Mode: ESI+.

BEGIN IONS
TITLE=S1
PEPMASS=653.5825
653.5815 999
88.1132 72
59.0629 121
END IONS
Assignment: Ion formula C39H77N2O5+; adduct and structure open. Another ion of the same compound would help confirm this. RT = 479 s

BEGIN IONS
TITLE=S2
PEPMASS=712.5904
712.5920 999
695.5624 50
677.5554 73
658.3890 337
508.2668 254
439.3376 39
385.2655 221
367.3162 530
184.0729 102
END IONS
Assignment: Best ion formula, uncertain: C45H78NO5+. A better scan would help confirm this. RT = 482 s

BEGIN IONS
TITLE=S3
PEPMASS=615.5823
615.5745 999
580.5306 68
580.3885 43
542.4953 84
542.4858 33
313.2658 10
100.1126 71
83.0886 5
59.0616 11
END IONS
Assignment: Ranked ion formulas (unconfirmed): C40H75N2O2+ 0.54. The first would be C40H74N2O2 as [M+H]+. Assuming C40H75N2O2+: peaks explained: 542.4953 C36H64NO2+, 313.2658 C21H33N2+, 100.1126 C6H14N+. RT = 489 s

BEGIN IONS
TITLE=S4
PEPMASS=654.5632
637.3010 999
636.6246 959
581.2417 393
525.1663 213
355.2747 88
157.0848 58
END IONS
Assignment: Best ion formula, uncertain: C39H76NO6+. A better scan would help confirm this. RT = 505 s

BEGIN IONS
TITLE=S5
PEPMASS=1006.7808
1006.7788 999 precursor
627.5334 421 C41H71O4+
341.3080 30
END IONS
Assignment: Best ion formula, uncertain: C59H109NO9P+. RT = 521 s

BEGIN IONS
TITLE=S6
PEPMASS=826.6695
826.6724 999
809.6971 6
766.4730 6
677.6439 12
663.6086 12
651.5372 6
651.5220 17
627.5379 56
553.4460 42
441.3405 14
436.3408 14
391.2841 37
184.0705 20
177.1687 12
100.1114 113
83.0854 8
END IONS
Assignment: By mass alone: 100.1114 C6H14N+, 83.0854 C6H11+. RT = 534 s

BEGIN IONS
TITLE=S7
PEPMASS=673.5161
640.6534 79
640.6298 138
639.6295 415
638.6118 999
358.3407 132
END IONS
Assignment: Reads as inorganic or metal-containing ion. RT = 553 s

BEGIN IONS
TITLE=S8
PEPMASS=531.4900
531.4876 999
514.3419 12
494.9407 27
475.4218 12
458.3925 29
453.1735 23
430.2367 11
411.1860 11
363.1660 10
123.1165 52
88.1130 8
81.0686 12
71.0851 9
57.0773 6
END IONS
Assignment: By mass alone: 123.1165 C9H15+, 88.1130 C5H14N+, 71.0851 C5H11+. RT = 579 s

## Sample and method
Method: positive mode
Run type: pooled QC
Project: Metabolomics Workbench ST000671 - GNPS - LCR/HCR rat mitochondrial study
Repository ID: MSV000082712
